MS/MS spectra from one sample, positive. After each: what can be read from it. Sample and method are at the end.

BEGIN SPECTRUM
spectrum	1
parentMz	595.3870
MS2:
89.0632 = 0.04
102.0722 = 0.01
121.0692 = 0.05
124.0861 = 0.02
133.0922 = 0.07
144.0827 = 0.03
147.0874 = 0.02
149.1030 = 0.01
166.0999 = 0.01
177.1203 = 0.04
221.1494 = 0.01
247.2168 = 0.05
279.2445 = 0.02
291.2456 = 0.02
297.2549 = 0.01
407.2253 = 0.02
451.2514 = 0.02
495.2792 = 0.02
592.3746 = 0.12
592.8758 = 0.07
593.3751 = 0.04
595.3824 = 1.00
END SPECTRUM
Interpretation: Ion formula probably C31H56NaO9+. A better scan would help confirm this. tR 421 s.

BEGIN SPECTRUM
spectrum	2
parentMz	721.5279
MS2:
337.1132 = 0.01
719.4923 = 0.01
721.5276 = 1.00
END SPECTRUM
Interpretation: Ion formula probably C40H74NaO9+. Another ion of the same compound would help confirm this. tR 464 s.

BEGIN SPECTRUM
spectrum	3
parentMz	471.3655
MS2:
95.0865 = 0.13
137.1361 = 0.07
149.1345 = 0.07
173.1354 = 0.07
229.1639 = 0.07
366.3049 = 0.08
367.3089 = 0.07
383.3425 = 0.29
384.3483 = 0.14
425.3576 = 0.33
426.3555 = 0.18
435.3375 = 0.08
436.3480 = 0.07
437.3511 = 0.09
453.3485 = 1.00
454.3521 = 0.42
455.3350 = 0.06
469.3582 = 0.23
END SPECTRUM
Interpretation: Mass differences fit CH2O2 to 425.3576. Fragments with one fitting formula: 95.0865 C7H11+. tR 471 s.

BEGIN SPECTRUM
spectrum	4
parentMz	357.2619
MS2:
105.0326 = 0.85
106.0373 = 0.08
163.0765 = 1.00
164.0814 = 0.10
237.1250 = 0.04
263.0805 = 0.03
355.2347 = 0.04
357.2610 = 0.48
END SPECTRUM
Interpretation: Formula candidates: C20H37O5+ 0.25. tR 398 s.

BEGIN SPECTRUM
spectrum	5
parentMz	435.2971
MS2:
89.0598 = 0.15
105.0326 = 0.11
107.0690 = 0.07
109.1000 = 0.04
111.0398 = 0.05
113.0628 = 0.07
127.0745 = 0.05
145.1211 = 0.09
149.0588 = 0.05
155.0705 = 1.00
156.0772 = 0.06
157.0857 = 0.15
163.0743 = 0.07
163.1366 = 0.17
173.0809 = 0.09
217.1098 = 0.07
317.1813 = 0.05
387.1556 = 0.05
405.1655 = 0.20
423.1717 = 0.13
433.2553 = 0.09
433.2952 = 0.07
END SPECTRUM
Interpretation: Peaks explained: 157.0857 C8H13O3+, 155.0705 C8H11O3+, 105.0326 C7H5O+, 89.0598 C4H9O2+. Likely Bis[2-(2-butoxyethoxy)ethyl] hexandioate, CCCCOCCOCCOC(=O)CCCCC(=O)OCCOCCOCCCC (C22H42O8, [M+H]+). Confidence 0.72. tR 399 s.
Structure candidates for C22H42O8 [M+H]+, most likely first: Bis[2-(2-butoxyethoxy)ethyl] hexandioate, CCCCOCCOCCOC(=O)CCCCC(=O)OCCOCCOCCCC: 0.72 | bis[2-[2-(2-methylpropoxy)ethoxy]ethyl] hexanedioate, CC(C)COCCOCCOC(=O)CCCCC(=O)OCCOCCOCC(C)C: 0.05 | other: 0.23

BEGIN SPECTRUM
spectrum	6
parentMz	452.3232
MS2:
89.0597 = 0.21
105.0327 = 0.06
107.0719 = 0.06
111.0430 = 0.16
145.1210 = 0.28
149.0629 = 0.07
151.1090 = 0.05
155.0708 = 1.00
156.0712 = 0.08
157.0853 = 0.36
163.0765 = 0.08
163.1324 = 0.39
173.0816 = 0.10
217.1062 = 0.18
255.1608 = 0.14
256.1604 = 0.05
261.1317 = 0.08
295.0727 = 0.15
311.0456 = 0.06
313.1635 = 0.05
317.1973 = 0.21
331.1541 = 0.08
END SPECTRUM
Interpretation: Tentatively Bis[2-(2-butoxyethoxy)ethyl] hexandioate, CCCCOCCOCCOC(=O)CCCCC(=O)OCCOCCOCCCC (C22H42O8, [M+NH4]+). Confidence 0.65. tR 399 s.
Structure candidates for C22H42O8 [M+NH4]+, most likely first: Bis[2-(2-butoxyethoxy)ethyl] hexandioate, CCCCOCCOCCOC(=O)CCCCC(=O)OCCOCCOCCCC: 0.65 | bis[2-[2-(2-methylpropoxy)ethoxy]ethyl] hexanedioate, CC(C)COCCOCCOC(=O)CCCCC(=O)OCCOCCOCC(C)C: 0.05 | other: 0.30

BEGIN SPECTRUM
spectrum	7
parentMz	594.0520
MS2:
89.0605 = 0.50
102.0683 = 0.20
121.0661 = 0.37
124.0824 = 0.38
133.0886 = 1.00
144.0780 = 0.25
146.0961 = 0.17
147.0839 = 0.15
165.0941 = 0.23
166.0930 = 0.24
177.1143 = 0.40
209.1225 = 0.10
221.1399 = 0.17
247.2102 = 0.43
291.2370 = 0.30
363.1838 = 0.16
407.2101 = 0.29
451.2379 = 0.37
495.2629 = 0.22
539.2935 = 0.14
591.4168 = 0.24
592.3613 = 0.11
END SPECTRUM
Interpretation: Fragments with one fitting formula: 89.0605 C4H9O2+. Possible markers: 89.0605 (polyethylene glycol unit). tR 412 s.

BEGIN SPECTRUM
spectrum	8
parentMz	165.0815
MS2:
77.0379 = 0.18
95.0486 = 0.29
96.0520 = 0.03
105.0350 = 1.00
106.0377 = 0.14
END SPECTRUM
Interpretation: Ion formula probably C10H11O2+. What was isolated is the M+2 isotope of that ion. tR 406 s.

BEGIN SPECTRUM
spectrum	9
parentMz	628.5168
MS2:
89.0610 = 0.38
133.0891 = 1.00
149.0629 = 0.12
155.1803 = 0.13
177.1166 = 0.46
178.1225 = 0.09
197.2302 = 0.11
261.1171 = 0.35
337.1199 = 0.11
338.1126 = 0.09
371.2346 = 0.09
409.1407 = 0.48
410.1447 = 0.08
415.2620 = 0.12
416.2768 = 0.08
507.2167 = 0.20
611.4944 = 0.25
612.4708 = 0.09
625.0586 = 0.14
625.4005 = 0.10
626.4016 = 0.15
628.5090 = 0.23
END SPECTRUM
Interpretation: Fragments with one fitting formula: 155.1803 C11H23+, 89.0610 C4H9O2+. Possible markers: 89.0610 (polyethylene glycol unit). tR 470 s.

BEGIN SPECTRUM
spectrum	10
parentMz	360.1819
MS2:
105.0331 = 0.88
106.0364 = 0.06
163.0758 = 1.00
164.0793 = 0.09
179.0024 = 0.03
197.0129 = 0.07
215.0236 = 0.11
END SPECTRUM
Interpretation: Tentatively Di(propylene glycol) dibenzoate, CC(COCC(C)OC(=O)c1ccccc1)OC(=O)c1ccccc1 (C20H22O5, [M+NH4]+). Confidence 0.62. tR 404 s.
Structure candidates for C20H22O5 [M+NH4]+, most likely first: Di(propylene glycol) dibenzoate, CC(COCC(C)OC(=O)c1ccccc1)OC(=O)c1ccccc1: 0.62 | 2-(2-benzoyloxypropoxy)propyl benzoate, CC(COC(=O)c1ccccc1)OCC(C)OC(=O)c1ccccc1: 0.14 | 2-(1-benzoyloxypropan-2-yloxy)propyl benzoate, CC(COC(=O)c1ccccc1)OC(C)COC(=O)c1ccccc1: 0.06 | 3-(3-benzoyloxypropoxy)propyl benzoate, O=C(OCCCOCCCOC(=O)c1ccccc1)c1ccccc1: 0.04 | other: 0.14

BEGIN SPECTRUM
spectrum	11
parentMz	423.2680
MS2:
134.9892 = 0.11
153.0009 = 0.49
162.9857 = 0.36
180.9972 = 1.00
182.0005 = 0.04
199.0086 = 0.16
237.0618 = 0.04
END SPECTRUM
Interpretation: Formula candidates: C23H39N2O3S+ 0.16. tR 448 s.

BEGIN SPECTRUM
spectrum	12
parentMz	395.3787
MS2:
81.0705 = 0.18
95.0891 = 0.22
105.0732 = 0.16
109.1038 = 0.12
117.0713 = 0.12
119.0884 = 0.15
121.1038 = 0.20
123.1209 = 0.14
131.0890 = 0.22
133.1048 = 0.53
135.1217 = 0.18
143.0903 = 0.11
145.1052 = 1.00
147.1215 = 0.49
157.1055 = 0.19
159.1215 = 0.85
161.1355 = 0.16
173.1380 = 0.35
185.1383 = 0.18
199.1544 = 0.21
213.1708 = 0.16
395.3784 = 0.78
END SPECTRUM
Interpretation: Fragments with one fitting formula: 81.0705 C6H9+. tR 472 s.

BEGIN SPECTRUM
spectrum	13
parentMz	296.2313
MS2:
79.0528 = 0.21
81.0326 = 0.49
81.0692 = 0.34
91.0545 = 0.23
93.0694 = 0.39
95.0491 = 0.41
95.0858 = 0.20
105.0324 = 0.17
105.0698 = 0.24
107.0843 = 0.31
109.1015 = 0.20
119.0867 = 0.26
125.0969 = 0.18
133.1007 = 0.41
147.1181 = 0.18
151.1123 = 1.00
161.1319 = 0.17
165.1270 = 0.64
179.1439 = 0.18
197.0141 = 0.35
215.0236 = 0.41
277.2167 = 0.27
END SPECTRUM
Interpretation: Tentatively the lipid FA 18:3;O (C18H30O3, [M+H]+). What was isolated is the M+1 isotope of that ion. Confidence 0.64. tR 409 s.

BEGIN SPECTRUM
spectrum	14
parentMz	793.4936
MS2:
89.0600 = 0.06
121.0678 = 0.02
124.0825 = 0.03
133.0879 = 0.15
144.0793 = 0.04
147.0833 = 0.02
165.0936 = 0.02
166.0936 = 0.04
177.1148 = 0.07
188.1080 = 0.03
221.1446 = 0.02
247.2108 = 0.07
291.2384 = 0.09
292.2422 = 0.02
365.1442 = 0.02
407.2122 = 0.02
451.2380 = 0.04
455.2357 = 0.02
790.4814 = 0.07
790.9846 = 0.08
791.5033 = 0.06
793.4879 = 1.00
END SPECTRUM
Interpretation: Fragments with one fitting formula: 89.0600 C4H9O2+. Possible markers: 89.0600 (polyethylene glycol unit). tR 413 s.

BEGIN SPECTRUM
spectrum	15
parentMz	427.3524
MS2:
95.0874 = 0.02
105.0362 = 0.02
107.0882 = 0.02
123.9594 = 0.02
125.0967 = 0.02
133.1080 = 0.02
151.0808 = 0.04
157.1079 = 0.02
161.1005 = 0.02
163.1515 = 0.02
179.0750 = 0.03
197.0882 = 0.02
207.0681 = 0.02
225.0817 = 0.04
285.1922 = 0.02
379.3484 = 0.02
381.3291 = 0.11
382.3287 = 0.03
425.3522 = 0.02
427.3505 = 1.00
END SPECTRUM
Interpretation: Mass differences fit CH3NO to 382.3287, CH4S to 379.3484. tR 476 s.

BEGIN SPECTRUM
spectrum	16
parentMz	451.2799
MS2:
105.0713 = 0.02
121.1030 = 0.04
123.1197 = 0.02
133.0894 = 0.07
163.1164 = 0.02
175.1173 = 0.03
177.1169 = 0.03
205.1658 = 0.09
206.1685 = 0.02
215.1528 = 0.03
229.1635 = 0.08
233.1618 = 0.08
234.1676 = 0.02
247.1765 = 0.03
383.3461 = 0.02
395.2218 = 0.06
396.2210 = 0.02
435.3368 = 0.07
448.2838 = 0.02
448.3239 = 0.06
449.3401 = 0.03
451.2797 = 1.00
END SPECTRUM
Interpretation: Ion formula probably C27H40NaO4+. Another ion of the same compound would help confirm this. tR 469 s.

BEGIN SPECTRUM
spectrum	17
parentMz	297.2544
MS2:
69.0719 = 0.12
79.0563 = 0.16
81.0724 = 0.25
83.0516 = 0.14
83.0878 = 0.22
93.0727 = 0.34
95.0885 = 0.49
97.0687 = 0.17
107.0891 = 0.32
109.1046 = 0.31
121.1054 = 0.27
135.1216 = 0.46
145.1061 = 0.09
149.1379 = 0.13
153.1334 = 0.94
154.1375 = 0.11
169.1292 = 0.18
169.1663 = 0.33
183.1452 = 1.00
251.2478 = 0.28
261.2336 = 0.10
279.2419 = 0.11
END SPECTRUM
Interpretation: Mass differences fit H2O to 279.2419, 2 H2O to 261.2336, CH2O2 to 251.2478. tR 425 s.

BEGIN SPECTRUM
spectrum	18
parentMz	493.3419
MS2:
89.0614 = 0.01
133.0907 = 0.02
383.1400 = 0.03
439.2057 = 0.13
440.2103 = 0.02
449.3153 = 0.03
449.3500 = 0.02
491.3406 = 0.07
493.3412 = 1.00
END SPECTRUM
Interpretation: Ion formula probably C29H46N2NaO3+. Another ion of the same compound would help confirm this. tR 481 s.

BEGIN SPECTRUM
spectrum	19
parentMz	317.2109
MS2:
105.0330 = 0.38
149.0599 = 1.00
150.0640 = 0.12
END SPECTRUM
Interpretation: Tentatively the lipid FA 18:3;O (C18H30O3, [M+Na]+). Another ion of the same compound would help confirm this. Confidence 0.60. tR 411 s.

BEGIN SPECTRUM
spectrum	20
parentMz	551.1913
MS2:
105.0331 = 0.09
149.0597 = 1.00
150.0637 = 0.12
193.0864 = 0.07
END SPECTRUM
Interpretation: Ion formula probably C30H31O10+. A better scan would help confirm this. Confidence 0.79. tR 400 s.

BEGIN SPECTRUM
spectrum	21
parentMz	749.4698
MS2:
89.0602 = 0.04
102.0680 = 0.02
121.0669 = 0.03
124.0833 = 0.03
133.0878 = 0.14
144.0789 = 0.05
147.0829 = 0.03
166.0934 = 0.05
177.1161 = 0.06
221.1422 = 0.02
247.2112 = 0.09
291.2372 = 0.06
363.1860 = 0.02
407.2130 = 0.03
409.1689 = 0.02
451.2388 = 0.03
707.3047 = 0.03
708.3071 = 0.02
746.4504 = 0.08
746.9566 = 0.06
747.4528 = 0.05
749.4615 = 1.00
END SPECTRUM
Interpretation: Fragments with one fitting formula: 89.0602 C4H9O2+. Possible markers: 89.0602 (polyethylene glycol unit). tR 412 s.

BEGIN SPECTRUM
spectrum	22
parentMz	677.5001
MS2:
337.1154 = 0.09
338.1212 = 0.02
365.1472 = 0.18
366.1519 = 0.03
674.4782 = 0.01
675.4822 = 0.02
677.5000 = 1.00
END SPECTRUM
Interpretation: Ion formula probably C40H69O8+. Another ion of the same compound would help confirm this. tR 463 s.

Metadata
Organism or sample type: Homo sapiens
Acquired on: maXis
Preparation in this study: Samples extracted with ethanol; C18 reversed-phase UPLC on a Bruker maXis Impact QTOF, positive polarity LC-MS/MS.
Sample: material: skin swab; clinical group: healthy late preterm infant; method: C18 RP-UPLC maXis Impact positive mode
